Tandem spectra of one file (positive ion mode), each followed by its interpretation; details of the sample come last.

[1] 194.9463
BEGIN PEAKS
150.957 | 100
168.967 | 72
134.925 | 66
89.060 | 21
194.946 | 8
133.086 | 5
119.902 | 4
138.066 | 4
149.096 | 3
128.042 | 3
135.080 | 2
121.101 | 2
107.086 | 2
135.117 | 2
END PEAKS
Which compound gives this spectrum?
Precursor loses CO2 to 150.957, C2H4O2 to 134.925. Retention time: 0.9 min.

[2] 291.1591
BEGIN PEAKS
273.150 | 100
245.154 | 81 "C16H21O2+ (loss of CH2O2)"
291.161 | 69 "precursor"
138.091 | 49
122.060 | 38
145.101 | 37 "C11H13+ (loss of C6H10O4)"
255.138 | 36 "C17H19O2+ (loss of 2 H2O)"
227.143 | 34 "C16H19O+ (loss of CH2O2 + H2O)"
157.101 | 33 "C12H13+ (loss of C5H10O4)"
185.132 | 32 "C14H17+ (loss of C3H6O4)"
171.117 | 32 "C13H15+ (loss of C4H8O4)"
119.086 | 30 "C9H11+ (loss of C8H12O4)"
231.138 | 28 "C15H19O2+ (loss of C2H4O2)"
159.117 | 25 "C12H15+ (loss of C5H8O4)"
105.070 | 25 "C8H9+ (loss of C9H14O4)"
273.115 | 24
109.065 | 23 "C7H9O+ (loss of C10H14O3)"
121.101 | 23 "C9H13+ (loss of C8H10O4)"
END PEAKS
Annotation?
Ion formula C17H23O4+; adduct and structure open. Possibly formed in the source. Retention time: 6.6 min.

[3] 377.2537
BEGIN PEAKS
291.196 | 100 "C18H27O3+ (loss of CH10O4)"
123.080 | 52 "C8H11O+"
273.185 | 28 "C18H25O2+ (loss of CH12O5)"
83.049 | 27 "C5H7O+"
109.065 | 26 "C7H9O+"
87.044 | 24 "C4H7O2+"
99.044 | 23 "C5H7O2+"
305.212 | 22 "C19H29O3+ (loss of H8O4)"
81.070 | 20 "C6H9+"
149.096 | 19 "C10H13O+"
101.060 | 18 "C5H9O2+"
121.101 | 17 "C9H13+"
125.096 | 16 "C8H13O+"
95.049 | 15 "C6H7O+"
107.086 | 13 "C8H11+"
159.117 | 13 "C12H15+"
145.101 | 13 "C11H13+"
119.086 | 12 "C9H11+"
END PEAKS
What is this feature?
Likely formula C19H36O7 ([M+H]+, ion C19H37O7+). Likely class: Fatty Acyls. A better scan would help confirm this. Retention time: 7.0 min.

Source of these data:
Source given for the study: environmental samples
Instrument: Q Exactive
Study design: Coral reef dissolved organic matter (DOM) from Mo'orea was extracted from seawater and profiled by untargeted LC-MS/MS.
Material: seawater DOM (PPL extract)
Setting: coral reef, Mo'orea
Method: Q Exactive LC-MS/MS, PPL extract
Dataset: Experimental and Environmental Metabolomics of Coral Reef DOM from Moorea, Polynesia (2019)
